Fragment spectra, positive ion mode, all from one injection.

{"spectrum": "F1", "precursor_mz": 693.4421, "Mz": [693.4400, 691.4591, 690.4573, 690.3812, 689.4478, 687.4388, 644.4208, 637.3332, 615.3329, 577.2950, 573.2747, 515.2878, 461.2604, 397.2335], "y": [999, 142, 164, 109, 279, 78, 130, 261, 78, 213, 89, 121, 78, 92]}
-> Unassigned. It comes off at 5.9 min.

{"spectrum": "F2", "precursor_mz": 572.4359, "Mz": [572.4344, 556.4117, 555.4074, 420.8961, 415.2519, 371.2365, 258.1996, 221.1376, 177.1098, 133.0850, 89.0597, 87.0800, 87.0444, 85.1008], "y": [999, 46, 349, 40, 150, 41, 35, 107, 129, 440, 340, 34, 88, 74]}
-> [M+NH4]+ of C28H58O10; a weak lead is CCCCCCCCCCOCCOCCOCCOCCOCCOCCOCCOCCOCCO or something close to it. (p = 0.50). It comes off at 5.8 min.
Ranked candidates for C28H58O10 [M+NH4]+: CCCCCCCCCCOCCOCCOCCOCCOCCOCCOCCOCCOCCO (0.38) | other (0.62)
Peaks: 85.1008 = C6H13+ | 87.0444 = C4H7O2+ | 87.0800 = C5H11O+ | 89.0597 = C4H9O2+ | 133.0850 = C6H13O3+ | 221.1376 = C10H21O5+ | 415.2519 = C18H39O10+ | 555.4074 = C28H59O10+ loss of NH3 | 572.4344 = precursor

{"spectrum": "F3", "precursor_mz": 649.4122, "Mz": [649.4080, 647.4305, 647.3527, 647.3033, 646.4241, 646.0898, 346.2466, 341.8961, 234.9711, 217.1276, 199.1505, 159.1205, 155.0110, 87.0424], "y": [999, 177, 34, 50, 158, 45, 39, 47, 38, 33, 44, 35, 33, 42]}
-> Ion formula C31H62NaO12+; adduct and structure open. Another ion of the same compound would help confirm this. It comes off at 5.9 min.

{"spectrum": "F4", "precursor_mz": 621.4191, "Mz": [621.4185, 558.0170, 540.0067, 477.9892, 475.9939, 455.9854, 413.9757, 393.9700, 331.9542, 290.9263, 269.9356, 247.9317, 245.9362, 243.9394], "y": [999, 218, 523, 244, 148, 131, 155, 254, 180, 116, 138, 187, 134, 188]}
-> Ion formula probably C30H62NaO11+. Another ion of the same compound would help confirm this. Much of the strong signal is not assigned to this ion. It comes off at 5.8 min.

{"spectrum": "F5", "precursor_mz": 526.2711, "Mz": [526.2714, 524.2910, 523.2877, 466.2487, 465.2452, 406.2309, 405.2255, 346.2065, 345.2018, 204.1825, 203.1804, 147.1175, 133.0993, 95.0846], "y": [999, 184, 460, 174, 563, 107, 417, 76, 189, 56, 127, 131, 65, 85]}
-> Fragments with one fitting formula: 95.0846 C7H11+. It comes off at 5.8 min.

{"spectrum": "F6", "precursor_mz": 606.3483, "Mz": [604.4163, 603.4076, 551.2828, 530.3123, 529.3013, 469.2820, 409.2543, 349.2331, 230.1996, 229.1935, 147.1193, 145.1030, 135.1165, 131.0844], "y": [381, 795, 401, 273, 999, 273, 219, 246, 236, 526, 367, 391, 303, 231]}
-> Ion formula probably C29H52NO12+. It comes off at 5.9 min.

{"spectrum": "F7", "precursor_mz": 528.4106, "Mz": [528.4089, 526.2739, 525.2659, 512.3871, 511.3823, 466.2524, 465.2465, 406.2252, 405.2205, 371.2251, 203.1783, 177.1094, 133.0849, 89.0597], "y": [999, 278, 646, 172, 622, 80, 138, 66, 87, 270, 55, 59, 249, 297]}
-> C26H58NO9+; most likely C26H54O9 as [M+NH4]+. No structure assigned. It comes off at 5.9 min.

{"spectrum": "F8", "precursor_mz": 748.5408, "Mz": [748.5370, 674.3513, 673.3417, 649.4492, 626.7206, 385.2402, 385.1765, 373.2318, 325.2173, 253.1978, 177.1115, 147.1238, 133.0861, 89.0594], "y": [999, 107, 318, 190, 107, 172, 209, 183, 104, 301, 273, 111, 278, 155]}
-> Ion formula probably C36H78NO14+. A better scan would help confirm this. It comes off at 5.8 min.

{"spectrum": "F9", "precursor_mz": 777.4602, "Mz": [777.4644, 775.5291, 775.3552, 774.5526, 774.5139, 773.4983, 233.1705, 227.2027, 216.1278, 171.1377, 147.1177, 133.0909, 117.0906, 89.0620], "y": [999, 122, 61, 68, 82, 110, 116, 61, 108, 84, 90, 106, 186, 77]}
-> Fragments with one fitting formula: 171.1377 C10H19O2+, 117.0906 C6H13O2+. It comes off at 5.8 min.

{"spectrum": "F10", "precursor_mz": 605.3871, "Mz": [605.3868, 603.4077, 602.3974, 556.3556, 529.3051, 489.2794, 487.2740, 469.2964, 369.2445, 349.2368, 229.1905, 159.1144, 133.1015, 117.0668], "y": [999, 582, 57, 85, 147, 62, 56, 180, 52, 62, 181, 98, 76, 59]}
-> Ion formula C29H58NaO11+; adduct and structure open. Another ion of the same compound would help confirm this. It comes off at 5.9 min.

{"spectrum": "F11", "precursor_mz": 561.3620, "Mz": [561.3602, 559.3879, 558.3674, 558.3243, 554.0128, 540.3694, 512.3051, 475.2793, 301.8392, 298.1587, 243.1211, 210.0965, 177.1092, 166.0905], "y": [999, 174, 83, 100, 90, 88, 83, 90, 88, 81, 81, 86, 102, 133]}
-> Ion formula C27H54NaO10+; adduct and structure open. Another ion of the same compound would help confirm this. It comes off at 5.9 min.

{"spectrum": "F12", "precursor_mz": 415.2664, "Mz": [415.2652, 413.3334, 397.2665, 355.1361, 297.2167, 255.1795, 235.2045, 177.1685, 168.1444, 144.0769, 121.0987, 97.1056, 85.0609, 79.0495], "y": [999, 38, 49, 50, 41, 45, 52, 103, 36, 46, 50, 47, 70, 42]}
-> Ion formula probably C22H39O7+. A better scan would help confirm this. It comes off at 5.9 min.

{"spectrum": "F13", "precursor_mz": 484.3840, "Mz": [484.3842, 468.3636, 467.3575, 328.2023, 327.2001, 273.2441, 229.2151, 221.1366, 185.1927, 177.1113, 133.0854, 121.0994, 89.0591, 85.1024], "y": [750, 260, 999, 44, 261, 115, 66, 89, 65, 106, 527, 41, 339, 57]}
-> [M+NH4]+ of C24H50O8; a weak lead is CCCCCCCCCCOCCOCCOCCOCCOCCOCCOCCO or something close to it. Class: Organooxygen compounds. (p = 0.57). It comes off at 5.9 min.
Ranked candidates for C24H50O8 [M+NH4]+: CCCCCCCCCCOCCOCCOCCOCCOCCOCCOCCO (0.57) | CC(C)CCCCCCCOCCOCCOCCOCCOCCOCCOCCO (0.06) | other (0.37)
Peaks: 89.0591 = C4H9O2+ | 121.0994 = C9H13+ | 133.0854 = C6H13O3+ | 177.1113 = C8H17O4+ | 221.1366 = C10H21O5+ | 229.2151 = C14H29O2+ | 327.2001 = C14H31O8+ | 467.3575 = C24H51O8+ loss of NH3 | 484.3842 = precursor

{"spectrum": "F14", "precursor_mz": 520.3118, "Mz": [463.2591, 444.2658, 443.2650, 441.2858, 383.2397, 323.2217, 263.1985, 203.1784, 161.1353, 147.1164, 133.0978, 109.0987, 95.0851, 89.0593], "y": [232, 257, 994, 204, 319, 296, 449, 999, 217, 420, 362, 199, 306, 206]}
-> Fragments with one fitting formula: 147.1164 C11H15+, 95.0851 C7H11+, 89.0593 C4H9O2+. Commonly read as 89.0593 (polyethylene glycol unit), though other structures fit. It comes off at 5.8 min.

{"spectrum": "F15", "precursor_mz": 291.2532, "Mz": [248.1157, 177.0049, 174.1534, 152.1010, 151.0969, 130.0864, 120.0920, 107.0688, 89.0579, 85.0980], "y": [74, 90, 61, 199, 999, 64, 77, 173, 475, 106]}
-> Ion formula C16H35O4+; adduct and structure open. A better scan would help confirm this. It comes off at 5.8 min.

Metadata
Source: Homo sapiens
MS platform: maXis
Study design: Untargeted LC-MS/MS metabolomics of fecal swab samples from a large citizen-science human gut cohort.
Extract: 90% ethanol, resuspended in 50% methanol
Material: feces
Clinical group: healthy
Title: AmericanGut3K dataset
